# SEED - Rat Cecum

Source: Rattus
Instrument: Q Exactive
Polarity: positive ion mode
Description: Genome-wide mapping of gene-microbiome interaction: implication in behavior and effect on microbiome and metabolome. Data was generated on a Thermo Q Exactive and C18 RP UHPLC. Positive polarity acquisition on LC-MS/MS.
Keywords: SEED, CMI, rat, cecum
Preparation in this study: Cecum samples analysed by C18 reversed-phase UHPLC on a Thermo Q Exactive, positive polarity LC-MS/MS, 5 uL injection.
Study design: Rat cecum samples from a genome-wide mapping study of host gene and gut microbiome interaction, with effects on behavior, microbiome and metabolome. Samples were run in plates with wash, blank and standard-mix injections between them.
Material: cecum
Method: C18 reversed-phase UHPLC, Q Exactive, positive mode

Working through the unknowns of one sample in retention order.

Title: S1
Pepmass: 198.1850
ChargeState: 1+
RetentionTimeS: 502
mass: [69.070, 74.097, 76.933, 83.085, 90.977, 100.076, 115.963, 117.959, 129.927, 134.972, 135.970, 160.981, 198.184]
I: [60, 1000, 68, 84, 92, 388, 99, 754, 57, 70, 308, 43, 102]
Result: Likely formula C12H23NO ([M+H]+, ion C12H24NO+). Estimated probability 0.73.
Peaks:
69.070: C5H9+
74.097: C4H12N+
83.085: C6H11+
100.076: C5H10NO+ (loss of C7H14)
198.184: C12H24NO+ (precursor)

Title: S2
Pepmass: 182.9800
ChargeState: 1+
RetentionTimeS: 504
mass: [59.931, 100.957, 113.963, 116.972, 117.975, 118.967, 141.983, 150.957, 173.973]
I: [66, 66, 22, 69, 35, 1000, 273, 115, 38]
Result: Likely inorganic or metal-containing ion. Estimated probability 0.80.

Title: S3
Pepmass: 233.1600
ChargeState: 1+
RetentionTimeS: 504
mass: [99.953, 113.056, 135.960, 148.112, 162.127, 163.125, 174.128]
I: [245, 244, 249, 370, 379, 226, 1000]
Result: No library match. No formula scored well.

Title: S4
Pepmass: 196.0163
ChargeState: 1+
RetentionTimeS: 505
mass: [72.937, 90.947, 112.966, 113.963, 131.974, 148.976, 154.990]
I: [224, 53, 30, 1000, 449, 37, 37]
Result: Likely inorganic or metal-containing ion. Estimated probability 0.80.

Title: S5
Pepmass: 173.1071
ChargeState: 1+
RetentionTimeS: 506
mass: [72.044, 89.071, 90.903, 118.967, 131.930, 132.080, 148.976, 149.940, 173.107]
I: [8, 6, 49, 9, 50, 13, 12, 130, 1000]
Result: Likely inorganic or metal-containing ion. Estimated probability 0.80.

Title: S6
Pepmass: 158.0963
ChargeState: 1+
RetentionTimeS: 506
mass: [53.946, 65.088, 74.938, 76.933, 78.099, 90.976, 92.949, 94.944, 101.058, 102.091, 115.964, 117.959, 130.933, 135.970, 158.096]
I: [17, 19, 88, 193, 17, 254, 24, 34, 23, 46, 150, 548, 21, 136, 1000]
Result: Likely inorganic or metal-containing ion. Estimated probability 0.80.

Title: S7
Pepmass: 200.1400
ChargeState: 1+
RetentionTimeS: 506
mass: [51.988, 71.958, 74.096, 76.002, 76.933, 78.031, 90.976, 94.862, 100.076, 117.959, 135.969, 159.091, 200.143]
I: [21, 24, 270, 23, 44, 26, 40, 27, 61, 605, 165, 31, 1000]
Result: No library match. No formula scored well. Small ions: 100.076 C5H10NO+, 74.096 C4H12N+.

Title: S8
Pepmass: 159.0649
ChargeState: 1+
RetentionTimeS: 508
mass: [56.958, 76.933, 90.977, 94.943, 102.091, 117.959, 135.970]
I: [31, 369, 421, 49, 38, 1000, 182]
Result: Likely inorganic or metal-containing ion. Estimated probability 0.80.

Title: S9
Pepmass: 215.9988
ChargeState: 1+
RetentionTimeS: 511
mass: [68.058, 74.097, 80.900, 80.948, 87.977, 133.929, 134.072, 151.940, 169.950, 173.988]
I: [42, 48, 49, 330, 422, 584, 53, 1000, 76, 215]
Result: Likely inorganic or metal-containing ion. Estimated probability 0.80.

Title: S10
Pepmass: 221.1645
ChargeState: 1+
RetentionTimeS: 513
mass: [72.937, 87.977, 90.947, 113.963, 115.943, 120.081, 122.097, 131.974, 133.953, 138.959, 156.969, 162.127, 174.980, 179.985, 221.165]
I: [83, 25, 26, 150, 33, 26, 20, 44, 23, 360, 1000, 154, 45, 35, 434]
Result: Likely inorganic or metal-containing ion. Estimated probability 0.80.

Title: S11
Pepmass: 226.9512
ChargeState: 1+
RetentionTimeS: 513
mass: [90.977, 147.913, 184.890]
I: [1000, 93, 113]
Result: Likely salt cluster ion: C3HO4F3Na3+. This scan alone may not settle the call. Estimated probability 0.95.

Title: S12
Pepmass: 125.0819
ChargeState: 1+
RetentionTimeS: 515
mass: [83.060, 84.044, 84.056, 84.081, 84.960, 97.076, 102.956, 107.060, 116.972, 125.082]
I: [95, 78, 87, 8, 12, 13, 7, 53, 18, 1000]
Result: Tentative composition C5H9N4+. Estimated probability 0.88.
Peaks:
83.060: C4H7N2+ (loss of CH2N2)
84.056: C3H6N3+ (loss of C2H3N)
125.082: C5H9N4+ (precursor)

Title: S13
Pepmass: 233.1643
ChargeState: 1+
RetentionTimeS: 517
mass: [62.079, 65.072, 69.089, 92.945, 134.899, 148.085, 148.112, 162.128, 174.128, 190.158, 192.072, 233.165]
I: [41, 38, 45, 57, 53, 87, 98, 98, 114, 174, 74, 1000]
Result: Ion formula C14H21N2O+; adduct and structure open. This scan alone may not settle the call. Estimated probability 0.97.
Peaks:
148.112: C10H14N+ (loss of C4H7NO)
162.128: C11H16N+ (loss of C3H5NO)
174.128: C12H16N+ (loss of C2H5NO)
190.158: C13H20N+ (loss of HNCO)
233.165: C14H21N2O+ (precursor)

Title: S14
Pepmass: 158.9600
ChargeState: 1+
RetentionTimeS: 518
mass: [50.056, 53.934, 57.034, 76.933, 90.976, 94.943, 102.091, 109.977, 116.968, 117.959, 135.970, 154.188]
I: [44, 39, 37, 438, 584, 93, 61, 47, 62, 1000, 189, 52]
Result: Likely inorganic or metal-containing ion. Estimated probability 0.80.

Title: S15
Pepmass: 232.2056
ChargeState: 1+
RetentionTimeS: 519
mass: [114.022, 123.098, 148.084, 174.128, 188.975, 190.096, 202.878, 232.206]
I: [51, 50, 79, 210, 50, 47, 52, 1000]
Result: Tentative composition C16H26N+.
